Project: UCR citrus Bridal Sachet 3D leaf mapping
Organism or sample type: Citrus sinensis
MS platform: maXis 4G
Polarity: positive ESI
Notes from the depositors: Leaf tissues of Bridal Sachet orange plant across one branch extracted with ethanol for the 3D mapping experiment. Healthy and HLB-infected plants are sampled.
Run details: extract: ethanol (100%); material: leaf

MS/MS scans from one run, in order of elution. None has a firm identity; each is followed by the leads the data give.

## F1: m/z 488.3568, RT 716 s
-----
#1 [89.0546:18]
#2 [121.0627:15]
#3 [133.0812:17]
#4 [177.1084:12]
#5 [233.1895:21]
#6 [277.2163:14]
#7 [359.2040:24] (C18H31O7+ from *c1ccc(OCCOCCOCCOCCOCCOCCO)cc1)
#8 [471.3318:87] (C26H47O7+)
#9 [472.3318:18]
#10 [488.3573:100] (C26H50NO7+ (precursor))
-----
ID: [M+NH4]+ of C26H46O7, probably CC(C)(C)CC(C)(C)c1ccc(OCCOCCOCCOCCOCCOCCO)cc1. Class: Benzene and substituted derivatives. This scan alone may not settle the call.
Possible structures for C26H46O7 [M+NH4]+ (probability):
  0.73 CC(C)(C)CC(C)(C)c1ccc(OCCOCCOCCOCCOCCOCCO)cc1
  0.27 other

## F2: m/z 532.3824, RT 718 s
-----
#1 [89.0552:8]
#2 [121.0613:5]
#3 [133.0822:10]
#4 [165.0894:5]
#5 [233.1874:7]
#6 [277.2172:8] (C18H29O2+ from *CCOCCOc1ccc(C(C)(C)CC(C)(C)C)cc1)
#7 [403.2307:9] (C20H35O8+ from *c1ccc(OCCOCCOCCOCCOCCOCCOCCO)cc1)
#8 [515.3553:34] (C28H51O8+)
#9 [516.3597:11]
#10 [532.3832:100] (C28H54NO8+ (precursor))
-----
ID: [M+NH4]+ of C28H50O8, probably CC(C)(C)CC(C)(C)c1ccc(OCCOCCOCCOCCOCCOCCOCCO)cc1. Class: Benzene and substituted derivatives.
Possible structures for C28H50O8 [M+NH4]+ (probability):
  0.76 CC(C)(C)CC(C)(C)c1ccc(OCCOCCOCCOCCOCCOCCOCCO)cc1
  0.04 CCCCCC(C)(C)c1ccc(OCCOCCOCCOCCOCCOCCOCCO)cc1
  0.20 other

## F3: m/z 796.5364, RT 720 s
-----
#1 [89.0554:10]
#2 [121.0612:4]
#3 [133.0785:9]
#4 [147.0767:6]
#5 [177.1108:13] (C8H17O4+)
#6 [233.1879:14]
#7 [277.2166:17] (C18H29O2+)
#8 [278.2116:4] (C17H28NO2+)
#9 [779.5116:7] (C40H75O14+)
#10 [796.5429:100] (C40H78NO14+ (precursor))
-----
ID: Composition C40H78NO14+; not identified further. This scan alone may not settle the call.

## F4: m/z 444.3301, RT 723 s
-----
#1 [121.0607:28]
#2 [133.0831:20]
#3 [165.0883:13]
#4 [209.1178:10] (C12H17O3+)
#5 [277.2125:10]
#6 [315.1778:81] (C16H27O6+)
#7 [427.3028:100] (C24H43O6+)
#8 [428.3113:20]
#9 [429.3085:10]
#10 [444.3265:56] (C24H46NO6+ (precursor))
-----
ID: Ion formula probably C24H46NO6+.

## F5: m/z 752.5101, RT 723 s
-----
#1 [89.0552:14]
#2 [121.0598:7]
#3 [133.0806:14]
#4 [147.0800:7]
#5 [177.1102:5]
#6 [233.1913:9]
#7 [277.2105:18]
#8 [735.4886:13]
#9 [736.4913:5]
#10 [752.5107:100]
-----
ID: Composition C38H74NO13+; not identified further. This scan alone may not settle the call.

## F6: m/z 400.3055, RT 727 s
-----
#1 [121.0624:8]
#2 [165.0878:12]
#3 [271.1520:100] (C14H23O5+)
#4 [272.1563:13]
#5 [277.2111:5]
#6 [383.2784:78] (C22H39O5+)
#7 [384.2796:13]
#8 [385.2805:5]
#9 [400.3047:42] (C22H42NO5+ (precursor))
-----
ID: [M+NH4]+ of C22H38O5; best candidate, uncertain: Triton X-45(n=4), CC(C)(C)CC(C)(C)c1ccc(OCCOCCOCCOCCO)cc1. Class: Benzene and substituted derivatives. This scan alone may not settle the call.
Possible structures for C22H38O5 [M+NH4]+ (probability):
  0.65 Triton X-45(n=4), CC(C)(C)CC(C)(C)c1ccc(OCCOCCOCCOCCO)cc1
  0.35 other

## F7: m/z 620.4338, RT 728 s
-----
#1 [89.0558:9]
#2 [121.0605:3]
#3 [133.0822:13]
#4 [177.1122:4] (C8H17O4+)
#5 [233.1878:10]
#6 [277.2137:11] (C18H29O2+)
#7 [278.2195:3]
#8 [603.4078:21] (C32H59O10+)
#9 [604.4133:5]
#10 [620.4336:100] (C32H62NO10+ (precursor))
-----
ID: [M+NH4]+ of C32H58O10; best candidate, uncertain: Igepal CA, CC(C)(C)CC(C)(C)c1ccc(OCCOCCOCCOCCOCCOCCOCCOCCOCCO)cc1. Class: Benzene and substituted derivatives.
Possible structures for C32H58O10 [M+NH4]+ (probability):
  0.58 Igepal CA, CC(C)(C)CC(C)(C)c1ccc(OCCOCCOCCOCCOCCOCCOCCOCCOCCO)cc1
  0.13 CCCCCCCCc1ccc(OCCOCCOCCOCCOCCOCCOCCOCCOCCO)cc1
  0.29 other

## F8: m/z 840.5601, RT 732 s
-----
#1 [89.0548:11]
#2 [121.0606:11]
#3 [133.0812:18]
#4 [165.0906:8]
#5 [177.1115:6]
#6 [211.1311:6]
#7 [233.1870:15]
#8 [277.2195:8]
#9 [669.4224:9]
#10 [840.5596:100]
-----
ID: Composition C42H82NO15+; not identified further. This scan alone may not settle the call.

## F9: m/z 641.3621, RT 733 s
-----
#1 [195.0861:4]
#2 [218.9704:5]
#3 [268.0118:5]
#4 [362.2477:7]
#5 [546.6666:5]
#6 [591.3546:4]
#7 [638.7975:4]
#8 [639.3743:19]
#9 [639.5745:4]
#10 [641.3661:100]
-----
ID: Composition C32H58KO10+; not identified further. Another ion of the same compound would help confirm this.

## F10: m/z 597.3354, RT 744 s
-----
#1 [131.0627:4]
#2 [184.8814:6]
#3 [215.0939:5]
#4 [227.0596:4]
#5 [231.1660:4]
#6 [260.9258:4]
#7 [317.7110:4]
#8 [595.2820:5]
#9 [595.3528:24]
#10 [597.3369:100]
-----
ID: Composition C30H54KO9+; not identified further. Another ion of the same compound would help confirm this.

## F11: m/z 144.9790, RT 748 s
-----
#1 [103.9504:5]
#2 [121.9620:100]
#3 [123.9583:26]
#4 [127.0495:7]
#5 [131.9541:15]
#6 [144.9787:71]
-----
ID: Likely inorganic or metal-containing ion. This scan alone may not settle the call.

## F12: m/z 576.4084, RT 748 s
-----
#1 [89.0551:5]
#2 [121.0616:3]
#3 [133.0821:7]
#4 [177.1105:3] (C8H17O4+ from *CCOCCOCCOCCO)
#5 [233.1883:6]
#6 [277.2155:9] (C18H29O2+ from *CCOCCOc1ccc(C(C)(C)CC(C)(C)C)cc1)
#7 [447.2564:4] (C22H39O9+ from *c1ccc(OCCOCCOCCOCCOCCOCCOCCOCCO)cc1)
#8 [559.3810:27] (C30H55O9+)
#9 [560.3845:8]
#10 [576.4088:100] (C30H58NO9+ (precursor))
-----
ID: [M+NH4]+ of C30H54O9, probably Anapoe-X-114, CC(C)(C)CC(C)(C)c1ccc(OCCOCCOCCOCCOCCOCCOCCOCCO)cc1. Class: Benzene and substituted derivatives.
Possible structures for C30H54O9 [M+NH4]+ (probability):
  0.75 Anapoe-X-114, CC(C)(C)CC(C)(C)c1ccc(OCCOCCOCCOCCOCCOCCOCCOCCO)cc1
  0.04 CCCCCCCCc1ccc(OCCOCCOCCOCCOCCOCCOCCOCCO)cc1
  0.21 other

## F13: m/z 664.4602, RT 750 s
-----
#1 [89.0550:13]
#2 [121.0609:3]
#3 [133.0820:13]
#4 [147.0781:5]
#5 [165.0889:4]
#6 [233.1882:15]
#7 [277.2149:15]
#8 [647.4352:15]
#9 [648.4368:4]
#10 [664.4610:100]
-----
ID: [M+NH4]+ of C34H62O11; best candidate, uncertain: Oxtoxynol-10, CC(C)(C)CC(C)(C)c1ccc(OCCOCCOCCOCCOCCOCCOCCOCCOCCOCCO)cc1.

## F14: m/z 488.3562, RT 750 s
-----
#1 [89.0546:19]
#2 [121.0612:18]
#3 [133.0838:22]
#4 [165.0894:13]
#5 [233.1880:19]
#6 [277.2144:16]
#7 [359.2045:25] (C18H31O7+ from *c1ccc(OCCOCCOCCOCCOCCOCCO)cc1)
#8 [471.3297:99] (C26H47O7+)
#9 [472.3354:10]
#10 [488.3566:100] (C26H50NO7+ (precursor))
-----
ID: [M+NH4]+ of C26H46O7, probably CC(C)(C)CC(C)(C)c1ccc(OCCOCCOCCOCCOCCOCCO)cc1. Class: Benzene and substituted derivatives.
Possible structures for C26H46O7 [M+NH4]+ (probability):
  0.75 CC(C)(C)CC(C)(C)c1ccc(OCCOCCOCCOCCOCCOCCO)cc1
  0.25 other

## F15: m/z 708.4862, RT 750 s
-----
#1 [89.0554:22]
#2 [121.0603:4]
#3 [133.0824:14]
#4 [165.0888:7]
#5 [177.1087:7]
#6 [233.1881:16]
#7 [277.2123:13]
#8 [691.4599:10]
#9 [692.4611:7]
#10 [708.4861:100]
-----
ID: Composition C36H70NO12+; not identified further. This scan alone may not settle the call.

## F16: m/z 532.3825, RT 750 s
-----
#1 [89.0554:5]
#2 [121.0611:4]
#3 [133.0827:10]
#4 [177.1093:4]
#5 [233.1881:6]
#6 [277.2139:9] (C18H29O2+ from *CCOCCOc1ccc(C(C)(C)CC(C)(C)C)cc1)
#7 [403.2314:9] (C20H35O8+ from *c1ccc(OCCOCCOCCOCCOCCOCCOCCO)cc1)
#8 [515.3552:50] (C28H51O8+)
#9 [516.3594:9]
#10 [532.3824:100] (C28H54NO8+ (precursor))
-----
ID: [M+NH4]+ of C28H50O8, probably CC(C)(C)CC(C)(C)c1ccc(OCCOCCOCCOCCOCCOCCOCCO)cc1. Class: Benzene and substituted derivatives.
Possible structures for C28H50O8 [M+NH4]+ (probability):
  0.76 CC(C)(C)CC(C)(C)c1ccc(OCCOCCOCCOCCOCCOCCOCCO)cc1
  0.04 CCCCCC(C)(C)c1ccc(OCCOCCOCCOCCOCCOCCOCCO)cc1
  0.20 other

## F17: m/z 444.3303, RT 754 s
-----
#1 [89.0554:13]
#2 [121.0586:14]
#3 [133.0825:10]
#4 [165.0876:21]
#5 [209.1150:12] (C12H17O3+)
#6 [233.1904:21]
#7 [315.1790:45] (C16H27O6+)
#8 [427.3052:100] (C24H43O6+)
#9 [428.3081:20]
#10 [444.3309:37] (C24H46NO6+ (precursor))
-----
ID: [M+NH4]+ of C24H42O6; a weak lead is CC(C)(C)CC(C)(C)c1ccc(OCCOCCOCCOCCOCCO)cc1 or something close to it. Class: Benzene and substituted derivatives.
Possible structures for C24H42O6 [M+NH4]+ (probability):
  0.45 CC(C)(C)CC(C)(C)c1ccc(OCCOCCOCCOCCOCCO)cc1
  0.55 other

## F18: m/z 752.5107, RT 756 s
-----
#1 [89.0556:15]
#2 [133.0827:14]
#3 [147.0798:6] (C10H11O+)
#4 [165.0879:9]
#5 [177.1108:9] (C8H17O4+)
#6 [233.1885:23]
#7 [277.2153:19] (C18H29O2+)
#8 [735.4838:6] (C38H71O13+)
#9 [736.4858:6] (C37H70NO13+)
#10 [752.5154:100] (C38H74NO13+ (precursor))
-----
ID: Ion formula probably C38H74NO13+. This scan alone may not settle the call.

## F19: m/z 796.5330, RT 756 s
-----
#1 [87.0416:8]
#2 [89.0550:18]
#3 [121.0592:11]
#4 [133.0841:12]
#5 [165.0898:8]
#6 [233.1882:26]
#7 [259.2043:7] (C18H27O+)
#8 [277.2166:23] (C18H29O2+)
#9 [625.3870:13]
#10 [796.5430:100] (C40H78NO14+ (precursor))
-----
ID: [M+NH4]+ of C40H74O14; a weak lead is Triton X-100.13, CC(C)(C)CC(C)(C)c1ccc(OCCOCCOCCOCCOCCOCCOCCOCCOCCOCCOCCOCCOCCO)cc1 or something close to it. This scan alone may not settle the call.
Possible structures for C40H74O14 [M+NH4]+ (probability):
  0.30 Triton X-100.13, CC(C)(C)CC(C)(C)c1ccc(OCCOCCOCCOCCOCCOCCOCCOCCOCCOCCOCCOCCOCCO)cc1
  0.12 CCCCCCCCc1ccc(OCCOCCOCCOCCOCCOCCOCCOCCOCCOCCOCCOCCOCCO)cc1
  0.58 other

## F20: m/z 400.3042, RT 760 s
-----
#1 [89.0538:6]
#2 [121.0620:5]
#3 [133.0802:4]
#4 [165.0886:8]
#5 [271.1516:100] (C14H23O5+)
#6 [272.1557:17]
#7 [277.2126:4]
#8 [383.2805:89] (C22H39O5+)
#9 [384.2824:10]
#10 [400.3036:33] (C22H42NO5+ (precursor))
-----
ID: [M+NH4]+ of C22H38O5; best candidate, uncertain: Triton X-45(n=4), CC(C)(C)CC(C)(C)c1ccc(OCCOCCOCCOCCO)cc1. Class: Benzene and substituted derivatives. This scan alone may not settle the call.
Possible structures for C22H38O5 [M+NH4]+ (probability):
  0.52 Triton X-45(n=4), CC(C)(C)CC(C)(C)c1ccc(OCCOCCOCCOCCO)cc1
  0.48 other

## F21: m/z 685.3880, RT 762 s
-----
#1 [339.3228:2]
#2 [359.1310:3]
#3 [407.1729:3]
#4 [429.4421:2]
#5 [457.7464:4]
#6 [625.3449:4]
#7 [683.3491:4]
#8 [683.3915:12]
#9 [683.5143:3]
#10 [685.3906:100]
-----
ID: Ion formula probably C34H62KO11+. Another ion of the same compound would help confirm this.

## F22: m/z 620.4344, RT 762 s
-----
#1 [89.0551:11]
#2 [121.0615:5]
#3 [133.0826:14]
#4 [165.0880:6]
#5 [177.1108:6] (C8H17O4+)
#6 [233.1891:15]
#7 [277.2151:16] (C18H29O2+)
#8 [603.4070:18] (C32H59O10+)
#9 [604.4078:6]
#10 [620.4354:100] (C32H62NO10+ (precursor))
-----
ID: [M+NH4]+ of C32H58O10; best candidate, uncertain: Igepal CA, CC(C)(C)CC(C)(C)c1ccc(OCCOCCOCCOCCOCCOCCOCCOCCOCCO)cc1.
Possible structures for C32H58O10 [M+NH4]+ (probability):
  0.58 Igepal CA, CC(C)(C)CC(C)(C)c1ccc(OCCOCCOCCOCCOCCOCCOCCOCCOCCO)cc1
  0.13 CCCCCCCCc1ccc(OCCOCCOCCOCCOCCOCCOCCOCCOCCO)cc1
  0.29 other

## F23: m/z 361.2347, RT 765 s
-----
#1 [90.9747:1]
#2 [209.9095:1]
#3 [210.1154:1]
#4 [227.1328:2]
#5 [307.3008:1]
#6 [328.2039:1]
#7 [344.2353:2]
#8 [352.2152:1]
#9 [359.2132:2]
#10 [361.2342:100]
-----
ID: Composition C20H34NaO4+; not identified further. Another ion of the same compound would help confirm this.

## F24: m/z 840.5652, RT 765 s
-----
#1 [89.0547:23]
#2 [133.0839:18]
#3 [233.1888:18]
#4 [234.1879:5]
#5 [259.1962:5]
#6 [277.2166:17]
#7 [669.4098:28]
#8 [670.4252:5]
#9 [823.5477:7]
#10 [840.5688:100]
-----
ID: Composition C42H82NO15+; not identified further. This scan alone may not settle the call.

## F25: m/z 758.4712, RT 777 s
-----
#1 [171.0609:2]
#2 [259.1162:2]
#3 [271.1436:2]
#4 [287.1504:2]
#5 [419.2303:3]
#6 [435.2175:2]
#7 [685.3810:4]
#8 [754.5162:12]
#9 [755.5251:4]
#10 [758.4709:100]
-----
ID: Composition C32H72NO18+; not identified further. Another ion of the same compound would help confirm this.

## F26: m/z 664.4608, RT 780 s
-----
#1 [89.0553:14]
#2 [121.0616:4]
#3 [133.0827:16]
#4 [147.0795:5] (C10H11O+)
#5 [177.1072:7]
#6 [233.1876:17]
#7 [277.2147:15] (C18H29O2+)
#8 [647.4346:14] (C34H63O11+)
#9 [648.4415:6]
#10 [664.4612:100] (C34H66NO11+ (precursor))
-----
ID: Ion formula probably C34H66NO11+. Another ion of the same compound would help confirm this.

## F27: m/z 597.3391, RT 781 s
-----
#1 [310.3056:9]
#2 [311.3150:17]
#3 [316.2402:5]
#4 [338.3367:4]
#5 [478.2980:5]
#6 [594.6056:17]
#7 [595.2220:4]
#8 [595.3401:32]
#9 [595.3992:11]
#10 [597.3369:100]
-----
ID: Composition C30H54KO9+; not identified further. Another ion of the same compound would help confirm this.

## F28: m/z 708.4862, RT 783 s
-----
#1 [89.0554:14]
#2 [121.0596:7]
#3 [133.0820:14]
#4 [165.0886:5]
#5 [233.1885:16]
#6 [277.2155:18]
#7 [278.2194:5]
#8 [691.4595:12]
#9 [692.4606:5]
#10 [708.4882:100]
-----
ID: Composition C36H70NO12+; not identified further. This scan alone may not settle the call.

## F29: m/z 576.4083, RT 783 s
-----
#1 [89.0554:7]
#2 [133.0823:11]
#3 [165.0899:4]
#4 [177.1107:5] (C8H17O4+ from *CCOCCOCCOCCO)
#5 [233.1886:12]
#6 [277.2154:12] (C18H29O2+ from *CCOCCOc1ccc(C(C)(C)CC(C)(C)C)cc1)
#7 [447.2573:5] (C22H39O9+ from *c1ccc(OCCOCCOCCOCCOCCOCCOCCOCCO)cc1)
#8 [559.3819:28] (C30H55O9+)
#9 [560.3845:4]
#10 [576.4089:100] (C30H58NO9+ (precursor))
-----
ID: [M+NH4]+ of C30H54O9, probably Anapoe-X-114, CC(C)(C)CC(C)(C)c1ccc(OCCOCCOCCOCCOCCOCCOCCOCCO)cc1. Class: Benzene and substituted derivatives.
Possible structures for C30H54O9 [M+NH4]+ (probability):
  0.75 Anapoe-X-114, CC(C)(C)CC(C)(C)c1ccc(OCCOCCOCCOCCOCCOCCOCCOCCO)cc1
  0.04 CCCCCCCCc1ccc(OCCOCCOCCOCCOCCOCCOCCOCCO)cc1
  0.21 other

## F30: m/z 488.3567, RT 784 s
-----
#1 [89.0545:12]
#2 [121.0614:11]
#3 [133.0837:17]
#4 [165.0885:11]
#5 [233.1902:18]
#6 [277.2145:16]
#7 [359.2068:35] (C18H31O7+ from *c1ccc(OCCOCCOCCOCCOCCOCCO)cc1)
#8 [471.3297:81] (C26H47O7+)
#9 [472.3336:21]
#10 [488.3557:100] (C26H50NO7+ (precursor))
-----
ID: [M+NH4]+ of C26H46O7, probably CC(C)(C)CC(C)(C)c1ccc(OCCOCCOCCOCCOCCOCCO)cc1. Class: Benzene and substituted derivatives. This scan alone may not settle the call.
Possible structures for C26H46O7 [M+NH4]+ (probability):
  0.73 CC(C)(C)CC(C)(C)c1ccc(OCCOCCOCCOCCOCCOCCO)cc1
  0.27 other

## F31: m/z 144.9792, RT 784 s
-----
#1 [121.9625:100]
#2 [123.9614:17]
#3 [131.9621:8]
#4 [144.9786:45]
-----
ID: Likely inorganic or metal-containing ion. This scan alone may not settle the call.

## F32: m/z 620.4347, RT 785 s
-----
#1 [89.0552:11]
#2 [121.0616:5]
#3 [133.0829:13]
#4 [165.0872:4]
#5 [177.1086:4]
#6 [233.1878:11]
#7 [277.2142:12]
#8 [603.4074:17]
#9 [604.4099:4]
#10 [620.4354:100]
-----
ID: Composition C32H62NO10+; not identified further. This scan alone may not settle the call.

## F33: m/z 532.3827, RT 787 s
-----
#1 [89.0546:7]
#2 [121.0610:4]
#3 [133.0827:6]
#4 [177.1108:4]
#5 [233.1892:7]
#6 [277.2159:7] (C18H29O2+ from *CCOCCOc1ccc(C(C)(C)CC(C)(C)C)cc1)
#7 [403.2336:8] (C20H35O8+ from *c1ccc(OCCOCCOCCOCCOCCOCCOCCO)cc1)
#8 [515.3572:46] (C28H51O8+)
#9 [516.3589:11]
#10 [532.3831:100] (C28H54NO8+ (precursor))
-----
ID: [M+NH4]+ of C28H50O8, probably CC(C)(C)CC(C)(C)c1ccc(OCCOCCOCCOCCOCCOCCOCCO)cc1.
Possible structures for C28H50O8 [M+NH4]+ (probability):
  0.76 CC(C)(C)CC(C)(C)c1ccc(OCCOCCOCCOCCOCCOCCOCCO)cc1
  0.04 CCCCCC(C)(C)c1ccc(OCCOCCOCCOCCOCCOCCOCCO)cc1
  0.20 other

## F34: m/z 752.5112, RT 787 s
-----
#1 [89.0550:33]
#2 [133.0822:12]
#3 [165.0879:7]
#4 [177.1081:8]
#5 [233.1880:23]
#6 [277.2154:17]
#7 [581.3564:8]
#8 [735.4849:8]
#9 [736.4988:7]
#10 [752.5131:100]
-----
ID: Composition C38H74NO13+; not identified further. This scan alone may not settle the call.
